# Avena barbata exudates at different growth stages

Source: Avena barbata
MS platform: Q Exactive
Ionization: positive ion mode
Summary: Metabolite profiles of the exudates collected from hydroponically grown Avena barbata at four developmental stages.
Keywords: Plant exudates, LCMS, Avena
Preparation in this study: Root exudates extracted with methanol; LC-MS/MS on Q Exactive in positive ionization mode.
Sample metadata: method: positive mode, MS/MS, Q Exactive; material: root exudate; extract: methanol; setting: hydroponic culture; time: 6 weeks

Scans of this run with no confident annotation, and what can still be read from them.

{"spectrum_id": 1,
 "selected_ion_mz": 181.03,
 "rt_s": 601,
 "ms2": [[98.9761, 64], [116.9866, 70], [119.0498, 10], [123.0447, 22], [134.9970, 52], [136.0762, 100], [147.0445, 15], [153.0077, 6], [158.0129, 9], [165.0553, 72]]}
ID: Likely calcium adduct ion: CaC9H10Na+. A better scan would help confirm this. Estimated probability 0.93.

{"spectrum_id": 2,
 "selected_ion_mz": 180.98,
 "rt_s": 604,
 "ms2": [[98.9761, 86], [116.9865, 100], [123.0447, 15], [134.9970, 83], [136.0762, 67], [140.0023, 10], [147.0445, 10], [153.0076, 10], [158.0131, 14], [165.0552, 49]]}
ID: No formula scored well. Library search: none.

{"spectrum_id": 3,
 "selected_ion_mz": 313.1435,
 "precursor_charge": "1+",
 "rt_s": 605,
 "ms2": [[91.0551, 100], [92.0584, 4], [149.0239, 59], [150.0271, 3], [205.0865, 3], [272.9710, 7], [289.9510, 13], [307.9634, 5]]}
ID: By mass alone: 91.0551 C7H7+. Commonly read as 91.0551 (benzyl or tropylium), though other structures fit. No formula scored well. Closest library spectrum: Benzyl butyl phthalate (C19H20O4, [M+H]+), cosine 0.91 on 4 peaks; too weak to name it.

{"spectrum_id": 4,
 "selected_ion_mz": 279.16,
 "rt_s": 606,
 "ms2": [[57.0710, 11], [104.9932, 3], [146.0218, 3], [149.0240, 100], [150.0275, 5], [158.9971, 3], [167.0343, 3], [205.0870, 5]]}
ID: No formula scored well. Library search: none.

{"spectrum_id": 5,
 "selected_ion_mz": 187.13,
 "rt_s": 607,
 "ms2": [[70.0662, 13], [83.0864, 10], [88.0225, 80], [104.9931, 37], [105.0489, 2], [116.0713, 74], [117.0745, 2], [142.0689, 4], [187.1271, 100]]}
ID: No formula scored well. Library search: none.

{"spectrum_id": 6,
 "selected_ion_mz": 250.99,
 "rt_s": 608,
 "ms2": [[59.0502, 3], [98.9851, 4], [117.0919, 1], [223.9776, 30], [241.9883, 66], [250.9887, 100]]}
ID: Likely inorganic or metal-containing ion. Estimated probability 0.80.

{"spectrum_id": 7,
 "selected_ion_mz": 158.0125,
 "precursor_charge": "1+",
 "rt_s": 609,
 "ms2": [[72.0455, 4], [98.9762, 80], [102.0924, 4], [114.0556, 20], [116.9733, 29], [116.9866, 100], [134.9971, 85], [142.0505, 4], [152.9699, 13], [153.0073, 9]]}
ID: Likely inorganic or metal-containing ion. Estimated probability 0.80.

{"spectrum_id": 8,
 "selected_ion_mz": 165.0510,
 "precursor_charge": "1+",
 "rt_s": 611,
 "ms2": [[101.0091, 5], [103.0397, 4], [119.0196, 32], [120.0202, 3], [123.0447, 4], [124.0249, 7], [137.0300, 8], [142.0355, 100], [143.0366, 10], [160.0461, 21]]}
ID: Likely magnesium adduct ion: MgC6H9N2O2+. Estimated probability 0.94.

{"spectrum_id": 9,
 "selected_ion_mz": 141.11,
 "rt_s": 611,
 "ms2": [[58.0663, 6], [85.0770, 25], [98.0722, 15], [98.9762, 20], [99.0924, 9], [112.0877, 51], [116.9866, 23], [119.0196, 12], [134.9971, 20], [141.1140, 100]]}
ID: No formula scored well. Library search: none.

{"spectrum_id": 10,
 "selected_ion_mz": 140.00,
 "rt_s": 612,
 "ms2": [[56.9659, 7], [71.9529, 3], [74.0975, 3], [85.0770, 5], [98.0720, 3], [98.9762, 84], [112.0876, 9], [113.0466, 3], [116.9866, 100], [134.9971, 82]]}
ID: Likely inorganic or metal-containing ion. Estimated probability 0.80.

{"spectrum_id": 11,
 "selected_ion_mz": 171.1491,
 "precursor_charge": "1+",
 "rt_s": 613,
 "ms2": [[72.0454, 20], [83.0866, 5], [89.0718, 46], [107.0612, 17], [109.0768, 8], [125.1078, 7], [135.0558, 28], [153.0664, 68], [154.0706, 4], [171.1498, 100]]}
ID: By mass alone: 125.1078 C7H13N2+, 89.0718 C3H9N2O+, 83.0866 C6H11+, 72.0454 C3H6NO+. No formula scored well. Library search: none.

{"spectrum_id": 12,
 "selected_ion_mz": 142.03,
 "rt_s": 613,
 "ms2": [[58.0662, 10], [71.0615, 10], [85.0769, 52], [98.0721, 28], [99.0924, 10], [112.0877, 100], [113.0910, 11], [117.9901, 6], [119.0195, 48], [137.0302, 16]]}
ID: No formula scored well. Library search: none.

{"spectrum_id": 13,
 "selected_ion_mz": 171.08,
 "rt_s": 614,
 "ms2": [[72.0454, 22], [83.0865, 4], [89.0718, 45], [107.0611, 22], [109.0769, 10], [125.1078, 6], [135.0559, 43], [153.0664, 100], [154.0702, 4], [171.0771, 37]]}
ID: No formula scored well. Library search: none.

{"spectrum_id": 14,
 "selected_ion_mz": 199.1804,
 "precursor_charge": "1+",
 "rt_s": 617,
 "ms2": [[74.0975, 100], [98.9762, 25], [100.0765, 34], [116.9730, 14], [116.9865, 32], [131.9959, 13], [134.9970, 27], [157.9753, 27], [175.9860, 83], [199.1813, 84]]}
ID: By mass alone: 100.0765 C5H10NO+, 74.0975 C4H12N+. No formula scored well. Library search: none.

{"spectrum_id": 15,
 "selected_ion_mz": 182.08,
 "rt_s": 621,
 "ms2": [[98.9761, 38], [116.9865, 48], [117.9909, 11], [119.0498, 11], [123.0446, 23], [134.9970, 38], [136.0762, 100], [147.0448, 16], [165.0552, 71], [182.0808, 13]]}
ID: By mass alone: 136.0762 C8H10NO+, 123.0446 C7H7O2+. Commonly read as 136.0762 (tyrosine immonium), though other structures fit. No formula scored well. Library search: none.

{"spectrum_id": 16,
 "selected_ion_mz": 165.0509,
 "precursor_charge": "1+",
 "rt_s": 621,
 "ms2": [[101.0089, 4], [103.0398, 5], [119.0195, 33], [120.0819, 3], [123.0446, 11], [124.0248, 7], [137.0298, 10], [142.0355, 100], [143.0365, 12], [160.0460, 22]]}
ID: Likely magnesium adduct ion: MgC6H9N2O2+. Estimated probability 0.52.

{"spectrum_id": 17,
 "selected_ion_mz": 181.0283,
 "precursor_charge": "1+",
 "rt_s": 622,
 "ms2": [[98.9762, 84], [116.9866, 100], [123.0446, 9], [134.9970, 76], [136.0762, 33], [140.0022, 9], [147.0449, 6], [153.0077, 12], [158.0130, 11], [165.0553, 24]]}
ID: Likely calcium adduct ion: CaC6H9N2O2+. Estimated probability 0.89.

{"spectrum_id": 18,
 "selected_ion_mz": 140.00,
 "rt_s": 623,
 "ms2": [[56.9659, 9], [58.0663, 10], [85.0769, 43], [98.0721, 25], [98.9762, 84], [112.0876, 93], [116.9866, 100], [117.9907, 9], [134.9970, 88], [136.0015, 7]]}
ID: Likely inorganic or metal-containing ion. Estimated probability 0.80.

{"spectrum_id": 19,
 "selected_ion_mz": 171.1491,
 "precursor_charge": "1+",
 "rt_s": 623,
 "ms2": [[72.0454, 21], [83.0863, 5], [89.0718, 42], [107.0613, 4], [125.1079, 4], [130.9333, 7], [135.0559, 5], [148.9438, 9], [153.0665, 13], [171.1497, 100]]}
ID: By mass alone: 125.1079 C7H13N2+, 89.0718 C3H9N2O+, 83.0863 C6H11+, 72.0454 C3H6NO+. No formula scored well. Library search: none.

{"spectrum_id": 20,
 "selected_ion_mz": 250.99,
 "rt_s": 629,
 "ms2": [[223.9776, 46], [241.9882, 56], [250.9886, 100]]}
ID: Likely inorganic or metal-containing ion. Estimated probability 0.80.

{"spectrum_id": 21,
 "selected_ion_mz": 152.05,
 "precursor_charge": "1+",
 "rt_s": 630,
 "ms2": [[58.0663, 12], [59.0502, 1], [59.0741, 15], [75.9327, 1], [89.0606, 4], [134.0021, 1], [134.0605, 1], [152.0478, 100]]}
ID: By mass alone: 89.0606 C4H9O2+, 59.0502 C3H7O+. Commonly read as 89.0606 (polyethylene glycol unit), though other structures fit. No formula scored well. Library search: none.

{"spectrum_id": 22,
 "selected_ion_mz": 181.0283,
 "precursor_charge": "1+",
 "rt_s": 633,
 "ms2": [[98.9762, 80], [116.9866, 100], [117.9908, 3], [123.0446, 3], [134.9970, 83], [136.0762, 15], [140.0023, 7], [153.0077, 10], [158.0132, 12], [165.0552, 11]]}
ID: Likely calcium adduct ion: CaC6H9N2O2+. Estimated probability 0.89.

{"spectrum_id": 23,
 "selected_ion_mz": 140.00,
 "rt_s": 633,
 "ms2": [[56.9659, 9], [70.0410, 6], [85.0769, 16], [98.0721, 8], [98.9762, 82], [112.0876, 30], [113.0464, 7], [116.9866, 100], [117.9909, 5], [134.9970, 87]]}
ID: Likely inorganic or metal-containing ion. Estimated probability 0.80.

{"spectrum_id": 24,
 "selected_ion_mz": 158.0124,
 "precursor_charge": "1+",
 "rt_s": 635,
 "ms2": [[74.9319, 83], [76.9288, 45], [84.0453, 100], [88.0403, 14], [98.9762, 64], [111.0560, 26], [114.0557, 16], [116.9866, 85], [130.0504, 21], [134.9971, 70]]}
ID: Likely inorganic or metal-containing ion. Estimated probability 0.80.

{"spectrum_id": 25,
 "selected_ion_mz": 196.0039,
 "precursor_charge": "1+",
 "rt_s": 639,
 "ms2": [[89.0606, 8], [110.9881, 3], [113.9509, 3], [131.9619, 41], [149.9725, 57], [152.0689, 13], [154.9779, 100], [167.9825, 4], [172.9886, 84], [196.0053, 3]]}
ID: Likely inorganic or metal-containing ion. Estimated probability 0.80.

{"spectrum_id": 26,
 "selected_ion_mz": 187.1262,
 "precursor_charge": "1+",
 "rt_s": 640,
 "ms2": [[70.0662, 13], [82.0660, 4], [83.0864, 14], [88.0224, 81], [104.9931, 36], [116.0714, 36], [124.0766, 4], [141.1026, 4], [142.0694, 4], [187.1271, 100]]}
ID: By mass alone: 83.0864 C6H11+, 70.0662 C4H8N+. Commonly read as 70.0662 (proline immonium), though other structures fit. No formula scored well. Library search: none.

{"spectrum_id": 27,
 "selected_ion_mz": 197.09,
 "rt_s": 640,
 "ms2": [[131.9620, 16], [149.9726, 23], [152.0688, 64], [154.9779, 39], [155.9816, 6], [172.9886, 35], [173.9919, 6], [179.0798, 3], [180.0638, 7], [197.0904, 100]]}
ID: No formula scored well. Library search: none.

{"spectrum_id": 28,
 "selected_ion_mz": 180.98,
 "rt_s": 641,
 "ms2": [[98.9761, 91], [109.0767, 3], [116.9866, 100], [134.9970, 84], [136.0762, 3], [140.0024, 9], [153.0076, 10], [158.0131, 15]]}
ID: Likely calcium adduct ion: CaC4H3N3O3+. Estimated probability 0.65.

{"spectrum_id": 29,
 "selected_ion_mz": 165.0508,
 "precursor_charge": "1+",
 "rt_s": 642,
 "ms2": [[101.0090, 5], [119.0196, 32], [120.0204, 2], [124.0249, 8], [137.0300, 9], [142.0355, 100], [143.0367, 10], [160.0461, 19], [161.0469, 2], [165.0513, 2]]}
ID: Likely magnesium adduct ion: MgC6H9N2O2+. Estimated probability 0.94.

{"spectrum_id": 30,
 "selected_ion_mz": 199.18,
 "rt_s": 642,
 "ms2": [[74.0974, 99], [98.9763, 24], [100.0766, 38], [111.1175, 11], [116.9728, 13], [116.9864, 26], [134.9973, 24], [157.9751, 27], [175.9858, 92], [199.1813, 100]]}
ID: By mass alone: 111.1175 C8H15+, 100.0766 C5H10NO+, 74.0974 C4H12N+. No formula scored well. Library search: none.

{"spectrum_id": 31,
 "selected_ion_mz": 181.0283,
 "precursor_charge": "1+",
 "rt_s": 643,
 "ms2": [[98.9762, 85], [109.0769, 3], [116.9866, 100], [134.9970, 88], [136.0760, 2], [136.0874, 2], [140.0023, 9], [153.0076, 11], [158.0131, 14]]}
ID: Likely calcium adduct ion: CaC6H9N2O2+. Estimated probability 0.89.

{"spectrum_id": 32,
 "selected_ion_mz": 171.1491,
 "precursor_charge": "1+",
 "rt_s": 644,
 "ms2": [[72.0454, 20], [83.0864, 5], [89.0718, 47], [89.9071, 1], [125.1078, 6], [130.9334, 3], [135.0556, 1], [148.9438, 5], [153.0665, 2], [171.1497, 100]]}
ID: By mass alone: 125.1078 C7H13N2+, 89.0718 C3H9N2O+, 83.0864 C6H11+, 72.0454 C3H6NO+. No formula scored well. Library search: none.

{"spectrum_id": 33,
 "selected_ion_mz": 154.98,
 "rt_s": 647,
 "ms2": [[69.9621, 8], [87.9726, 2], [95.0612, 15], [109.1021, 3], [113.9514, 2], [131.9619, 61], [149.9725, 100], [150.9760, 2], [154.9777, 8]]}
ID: Likely inorganic or metal-containing ion. Estimated probability 0.80.

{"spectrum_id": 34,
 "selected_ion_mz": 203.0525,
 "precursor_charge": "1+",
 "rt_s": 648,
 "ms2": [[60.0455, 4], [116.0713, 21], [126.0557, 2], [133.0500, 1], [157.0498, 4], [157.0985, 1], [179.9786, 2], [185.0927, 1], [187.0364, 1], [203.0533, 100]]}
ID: No formula scored well. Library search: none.
